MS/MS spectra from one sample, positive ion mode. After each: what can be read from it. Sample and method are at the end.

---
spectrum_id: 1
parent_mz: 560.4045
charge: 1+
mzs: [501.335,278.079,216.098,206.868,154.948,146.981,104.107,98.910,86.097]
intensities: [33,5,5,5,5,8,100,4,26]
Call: Probably LPC O-20:0, C28H60NO6P, as [M+Na]+. tR 463 s.
Peak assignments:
- m/z 86.097 C5H12N+
- m/z 104.107 C5H14NO+
- m/z 146.981 C2H5NaO4P+

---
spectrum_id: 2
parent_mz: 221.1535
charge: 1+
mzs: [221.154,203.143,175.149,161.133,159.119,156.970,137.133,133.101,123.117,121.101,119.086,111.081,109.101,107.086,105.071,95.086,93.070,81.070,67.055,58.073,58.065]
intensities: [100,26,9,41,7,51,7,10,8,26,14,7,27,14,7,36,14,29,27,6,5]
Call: Ion formula C14H21O2+; adduct and structure open. tR 463 s.
Peak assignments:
- m/z 67.055 C5H7+
- m/z 81.070 C6H9+
- m/z 93.070 C7H9+
- m/z 95.086 C7H11+
- m/z 105.071 C8H9+
- m/z 107.086 C8H11+
- m/z 109.101 C8H13+
- m/z 111.081 C7H11O+
- m/z 119.086 C9H11+
- m/z 121.101 C9H13+
- m/z 123.117 C9H15+ (loss of C5H6O2)
- m/z 133.101 C10H13+ (loss of C4H8O2)
- m/z 137.133 C10H17+ (loss of C4H4O2)
- m/z 161.133 C12H17+ (loss of C2H4O2)
- m/z 175.149 C13H19+ (loss of CH2O2)
- m/z 203.143 C14H19O+ (loss of H2O)
- m/z 221.154 C14H21O2+ (precursor)

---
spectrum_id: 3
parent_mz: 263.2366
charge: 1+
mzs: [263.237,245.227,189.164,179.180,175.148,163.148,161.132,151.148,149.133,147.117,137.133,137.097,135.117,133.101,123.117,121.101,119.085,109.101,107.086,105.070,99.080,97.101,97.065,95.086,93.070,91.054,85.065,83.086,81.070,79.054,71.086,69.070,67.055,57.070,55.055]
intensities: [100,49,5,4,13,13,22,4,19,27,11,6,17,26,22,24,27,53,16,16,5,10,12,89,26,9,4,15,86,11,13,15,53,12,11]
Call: Ion formula C18H31O+; adduct and structure open. Likely class: Fatty Acyls. tR 464 s.
Peak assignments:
- m/z 55.055 C4H7+
- m/z 57.070 C4H9+
- m/z 67.055 C5H7+
- m/z 69.070 C5H9+
- m/z 71.086 C5H11+
- m/z 79.054 C6H7+
- m/z 81.070 C6H9+
- m/z 83.086 C6H11+
- m/z 85.065 C5H9O+
- m/z 91.054 C7H7+
- m/z 93.070 C7H9+
- m/z 95.086 C7H11+
- m/z 97.065 C6H9O+
- m/z 97.101 C7H13+
- m/z 99.080 C6H11O+
- m/z 105.070 C8H9+
- m/z 107.086 C8H11+
- m/z 109.101 C8H13+
- m/z 119.085 C9H11+
- m/z 121.101 C9H13+
- m/z 123.117 C9H15+
- m/z 133.101 C10H13+
- m/z 135.117 C10H15+
- m/z 137.097 C9H13O+
- m/z 137.133 C10H17+
- m/z 147.117 C11H15+
- m/z 149.133 C11H17+
- m/z 151.148 C11H19+
- m/z 161.132 C12H17+
- m/z 163.148 C12H19+
- m/z 175.148 C13H19+ (loss of C5H12O)
- m/z 179.180 C13H23+ (loss of C5H8O)
- m/z 189.164 C14H21+ (loss of C4H10O)
- m/z 245.227 C18H29+ (loss of H2O)
- m/z 263.237 C18H31O+ (precursor)

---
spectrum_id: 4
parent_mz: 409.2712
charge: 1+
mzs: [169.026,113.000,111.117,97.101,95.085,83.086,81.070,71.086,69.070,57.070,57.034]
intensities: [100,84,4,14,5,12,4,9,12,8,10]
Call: C20H42O6P+; most likely C20H41O6P as [M+H]+. No structure assigned. tR 464 s.
Peak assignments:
- m/z 57.034 C3H5O+
- m/z 57.070 C4H9+
- m/z 69.070 C5H9+
- m/z 71.086 C5H11+
- m/z 81.070 C6H9+
- m/z 83.086 C6H11+
- m/z 95.085 C7H11+
- m/z 97.101 C7H13+
- m/z 111.117 C8H15+
- m/z 113.000 CH6O4P+
- m/z 169.026 C4H10O5P+
Possible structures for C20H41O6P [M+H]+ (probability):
- CCCCCCCCCCCCCCCC1OCC(COP(=O)(O)OC)O1 (in silico): 19%
- something else: 81%

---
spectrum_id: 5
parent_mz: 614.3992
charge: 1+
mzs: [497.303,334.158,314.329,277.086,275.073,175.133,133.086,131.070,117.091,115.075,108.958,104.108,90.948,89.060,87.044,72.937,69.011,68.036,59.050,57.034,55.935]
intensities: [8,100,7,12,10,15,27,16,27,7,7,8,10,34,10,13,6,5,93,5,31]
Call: Fragments with one fitting formula: 133.086 C6H13O3+, 131.070 C6H11O3+, 117.091 C6H13O2+, 104.108 C5H14NO+, 89.060 C4H9O2+, 87.044 C4H7O2+, 59.050 C3H7O+, 57.034 C3H5O+. No confident formula. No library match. tR 465 s.

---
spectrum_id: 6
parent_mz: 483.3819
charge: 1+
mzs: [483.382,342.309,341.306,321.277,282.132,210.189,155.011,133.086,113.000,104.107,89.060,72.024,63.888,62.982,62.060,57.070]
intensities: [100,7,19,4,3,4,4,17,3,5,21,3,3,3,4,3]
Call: Best ion formula, uncertain: C30H52NaO3+. This scan alone may not settle the call. tR 465 s.
Peak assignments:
- m/z 57.070 C4H9+
- m/z 341.306 C21H41O3+
- m/z 483.382 C30H52NaO3+ (precursor)

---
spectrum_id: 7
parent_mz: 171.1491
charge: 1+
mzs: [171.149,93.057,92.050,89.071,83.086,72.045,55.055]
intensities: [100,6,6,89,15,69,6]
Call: C9H19N2O+; most likely C9H18N2O as [M+H]+. No structure assigned. tR 466 s.
Peak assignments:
- m/z 55.055 C4H7+
- m/z 72.045 C3H6NO+ (loss of C6H13N)
- m/z 83.086 C6H11+ (loss of C3H8N2O)
- m/z 89.071 C3H9N2O+ (loss of C6H10)
- m/z 92.050 C6H6N+ (loss of C3H13NO)
- m/z 171.149 C9H19N2O+ (precursor)
Possible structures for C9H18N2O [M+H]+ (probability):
- 3-Cyclohexyl-1,1-dimethylurea, CN(C)C(=O)NC1CCCCC1: 28%
- something else: 72%

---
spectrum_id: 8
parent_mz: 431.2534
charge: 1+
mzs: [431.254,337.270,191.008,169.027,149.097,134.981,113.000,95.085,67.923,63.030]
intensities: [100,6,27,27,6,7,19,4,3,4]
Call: Best ion formula, uncertain: C20H41NaO6P+. tR 466 s.
Peak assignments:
- m/z 95.085 C7H11+
- m/z 134.981 CH5NaO4P+
- m/z 149.097 C10H13O+
- m/z 191.008 C4H9NaO5P+
- m/z 337.270 C19H38NaO3+ (loss of CH3O3P)
- m/z 431.254 C20H41NaO6P+ (precursor)
Possible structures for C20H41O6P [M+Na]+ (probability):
- CCCCCCCCCCCCCCCC1OCC(COP(=O)(O)OC)O1 (in silico): 13%
- something else: 87%

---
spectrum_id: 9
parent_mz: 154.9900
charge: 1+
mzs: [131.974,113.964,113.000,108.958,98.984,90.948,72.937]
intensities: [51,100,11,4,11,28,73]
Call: Reads as inorganic or metal-containing ion. tR 469 s.

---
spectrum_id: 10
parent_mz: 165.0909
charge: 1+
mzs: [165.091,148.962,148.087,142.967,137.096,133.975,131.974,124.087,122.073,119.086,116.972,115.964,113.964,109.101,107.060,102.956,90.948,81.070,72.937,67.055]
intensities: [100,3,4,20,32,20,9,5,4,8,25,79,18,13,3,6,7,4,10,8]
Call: Best ion formula, uncertain: C10H13O2+. Some main peaks are unassigned, so the spectrum may be mixed. tR 475 s.

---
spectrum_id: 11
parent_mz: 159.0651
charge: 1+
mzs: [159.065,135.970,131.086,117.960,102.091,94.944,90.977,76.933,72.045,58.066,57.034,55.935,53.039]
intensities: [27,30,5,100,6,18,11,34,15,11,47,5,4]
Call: Best ion formula, uncertain: C7H11O4+. This scan alone may not settle the call. tR 475 s.

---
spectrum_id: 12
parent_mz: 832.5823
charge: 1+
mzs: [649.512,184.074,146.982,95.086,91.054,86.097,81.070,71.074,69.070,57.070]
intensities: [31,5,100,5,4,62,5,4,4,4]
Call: C46H84NNaO8P+; most likely C46H84NO8P as [M+Na]+. No structure assigned. Likely class: Glycerophospholipids. tR 477 s.
Peak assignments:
- m/z 57.070 C4H9+
- m/z 69.070 C5H9+
- m/z 81.070 C6H9+
- m/z 86.097 C5H12N+
- m/z 91.054 C7H7+
- m/z 95.086 C7H11+
- m/z 146.982 C2H5NaO4P+

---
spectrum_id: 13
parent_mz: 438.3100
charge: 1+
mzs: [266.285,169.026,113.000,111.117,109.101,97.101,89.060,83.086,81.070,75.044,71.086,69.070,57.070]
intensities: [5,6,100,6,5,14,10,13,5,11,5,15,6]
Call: Fragments with one fitting formula: 111.117 C8H15+, 97.101 C7H13+, 89.060 C4H9O2+, 83.086 C6H11+, 81.070 C6H9+, 75.044 C3H7O2+, 71.086 C5H11+, 69.070 C5H9+, 57.070 C4H9+. No confident formula. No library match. tR 478 s.

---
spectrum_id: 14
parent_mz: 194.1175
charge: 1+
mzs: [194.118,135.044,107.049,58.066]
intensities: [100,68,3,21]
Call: Tentatively (4-carboxyphenyl)methyl-trimethylazanium, C[N+](C)(C)Cc1ccc(C(=O)O)cc1 (C11H16NO2, [M]+). tR 482 s.
Peak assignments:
- m/z 58.066 C3H8N+
- m/z 107.049 C7H7O+ (loss of C4H9NO)
- m/z 135.044 C8H7O2+ (loss of C3H9N)
- m/z 194.118 C11H16NO2+ (precursor)
Possible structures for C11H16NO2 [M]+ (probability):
- (4-carboxyphenyl)methyl-trimethylazanium, C[N+](C)(C)Cc1ccc(C(=O)O)cc1: 58%
- (3-carboxyphenyl)methyl-trimethylazanium, C[N+](C)(C)Cc1cccc(C(=O)O)c1: 6%
- something else: 36%

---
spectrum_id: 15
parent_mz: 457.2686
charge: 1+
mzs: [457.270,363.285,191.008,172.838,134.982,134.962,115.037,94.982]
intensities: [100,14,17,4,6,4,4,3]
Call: Best ion formula, uncertain: C22H43NaO6P+. tR 483 s.
Peak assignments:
- m/z 115.037 C3H8NaO3+
- m/z 134.982 CH5NaO4P+
- m/z 191.008 C4H9NaO5P+
- m/z 457.270 C22H43NaO6P+ (precursor)
Possible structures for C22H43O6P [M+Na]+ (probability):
- (4-octadecanoyloxy-3-oxobutyl)phosphonic acid, CCCCCCCCCCCCCCCCCC(=O)OCC(=O)CCP(=O)(O)O: 11%
- something else: 89%

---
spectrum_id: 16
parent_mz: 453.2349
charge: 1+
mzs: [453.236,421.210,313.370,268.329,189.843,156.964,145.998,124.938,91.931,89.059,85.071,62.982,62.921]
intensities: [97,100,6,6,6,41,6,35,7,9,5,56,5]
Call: Mass differences fit CH4O to 421.210. Fragments with one fitting formula: 89.059 C4H9O2+. No confident formula. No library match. tR 484 s.

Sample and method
Sample origin: Mus musculus
Mass spectrometer: Q Exactive
Study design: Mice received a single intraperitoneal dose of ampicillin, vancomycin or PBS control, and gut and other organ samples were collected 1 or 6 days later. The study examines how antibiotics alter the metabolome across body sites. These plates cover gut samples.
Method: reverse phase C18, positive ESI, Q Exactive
Material: caecum
Extract: methanol-water (1:1)
Title: ABX 3D Mouse Plates 1-16
Tags: 3DMouse
MassIVE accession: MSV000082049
